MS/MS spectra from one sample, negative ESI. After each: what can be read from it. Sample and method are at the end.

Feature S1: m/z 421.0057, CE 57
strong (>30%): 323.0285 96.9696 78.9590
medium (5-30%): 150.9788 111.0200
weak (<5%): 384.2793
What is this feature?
Neutral losses: H3PO4 to 323.0285. Ranked ion formulas (unconfirmed): C9H15N2O13P2- (score 0.78, explains 79%). The first would be C9H16N2O13P2 as [M-H]-. Assuming C9H15N2O13P2-: main product ions: 323.0285 C9H12N2O9P-, 111.0200 C4H3N2O2-, 96.9696 H2O4P-, 78.9590 O3P-. Retention 546 s.

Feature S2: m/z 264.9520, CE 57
strong (>30%): 78.9591 [O3P- loss of C3H7O7P]
medium (5-30%): 261.7700 176.8565 166.9749 [C3H4O6P- loss of H3PO4] 92.0203
Which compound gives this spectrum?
Ion C3H7O10P2-, likely [M-H]- of C3H8O10P2; structure open. Estimated probability 0.86. Retention 547 s.
Chance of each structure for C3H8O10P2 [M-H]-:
1,3-Bisphosphoglyceric acid, O=C(OP(=O)(O)O)C(O)COP(=O)(O)O 0.18
2,3-Bisphosphoglyceric acid, O=C(O)C(COP(=O)(O)O)OP(=O)(O)O 0.07
something else 0.75

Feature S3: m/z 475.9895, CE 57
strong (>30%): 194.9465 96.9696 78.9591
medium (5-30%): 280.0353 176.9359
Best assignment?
Likely inorganic or metal-containing ion. Estimated probability 0.80. Retention 549 s.

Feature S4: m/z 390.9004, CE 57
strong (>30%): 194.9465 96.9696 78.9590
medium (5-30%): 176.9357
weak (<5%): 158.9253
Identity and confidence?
Likely inorganic or metal-containing ion. Estimated probability 0.80. Retention 548 s.

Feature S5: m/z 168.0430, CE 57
strong (>30%): 78.9590 [O3P- loss of C4H11NO]
weak (<5%): 168.0432 [C4H11NO4P- precursor]
Identity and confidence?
Best ion formula, uncertain: C4H11NO4P-. This ion alone may not settle the call. Estimated probability 0.89. The spectrum may be mixed. Retention 547 s.

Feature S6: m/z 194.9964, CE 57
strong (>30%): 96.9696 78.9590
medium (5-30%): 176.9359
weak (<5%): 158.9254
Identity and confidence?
Likely inorganic or metal-containing ion. Estimated probability 0.80. The spectrum may be mixed. Retention 549 s.

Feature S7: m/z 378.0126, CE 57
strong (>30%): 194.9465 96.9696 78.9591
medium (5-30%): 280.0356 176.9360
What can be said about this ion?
Likely inorganic or metal-containing ion. Estimated probability 0.80. Retention 549 s.

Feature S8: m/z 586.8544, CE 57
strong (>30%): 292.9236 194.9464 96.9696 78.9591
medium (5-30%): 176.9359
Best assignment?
Likely inorganic or metal-containing ion. Estimated probability 0.80. Retention 550 s.

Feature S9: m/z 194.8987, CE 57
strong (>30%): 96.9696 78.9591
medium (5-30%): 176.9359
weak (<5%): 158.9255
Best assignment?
Likely inorganic or metal-containing ion. Estimated probability 0.80. The spectrum may be mixed. Retention 550 s.

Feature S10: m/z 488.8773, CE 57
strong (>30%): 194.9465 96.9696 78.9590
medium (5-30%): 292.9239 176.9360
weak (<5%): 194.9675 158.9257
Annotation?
Likely inorganic or metal-containing ion. Estimated probability 0.80. Retention 549 s.

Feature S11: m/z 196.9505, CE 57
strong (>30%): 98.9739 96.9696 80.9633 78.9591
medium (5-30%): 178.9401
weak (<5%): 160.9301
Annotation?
Likely inorganic or metal-containing ion. Estimated probability 0.80. Retention 549 s.

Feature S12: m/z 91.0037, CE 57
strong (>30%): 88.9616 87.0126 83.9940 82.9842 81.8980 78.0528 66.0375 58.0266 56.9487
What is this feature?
Best ion formula, uncertain: C2H3O4-. Much of the strong signal is not assigned to this ion. Retention 547 s.

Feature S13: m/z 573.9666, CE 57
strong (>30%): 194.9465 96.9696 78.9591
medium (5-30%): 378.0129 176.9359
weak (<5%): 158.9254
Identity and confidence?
Likely inorganic or metal-containing ion. Estimated probability 0.80. Retention 549 s.

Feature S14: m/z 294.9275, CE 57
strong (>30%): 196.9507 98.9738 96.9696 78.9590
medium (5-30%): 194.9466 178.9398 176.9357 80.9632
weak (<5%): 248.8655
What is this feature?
Likely inorganic or metal-containing ion. Estimated probability 0.80. Retention 550 s.

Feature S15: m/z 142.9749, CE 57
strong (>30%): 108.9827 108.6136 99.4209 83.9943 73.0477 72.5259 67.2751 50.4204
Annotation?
Best ion formula, uncertain: CH4O6P-. This ion alone may not settle the call. Much of the strong signal is not assigned to this ion. Retention 548 s.

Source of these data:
Species: Homo sapiens; Rickettsia parkeri
Instrument: Thermo Q Exactive HF hybrid Orbitrap
Material: A549 cells
Treatment: Rickettsia parkeri infection
Time: 4 days
Strain: A549
Run details: genotype: Rickettsia parkeri & human
Title: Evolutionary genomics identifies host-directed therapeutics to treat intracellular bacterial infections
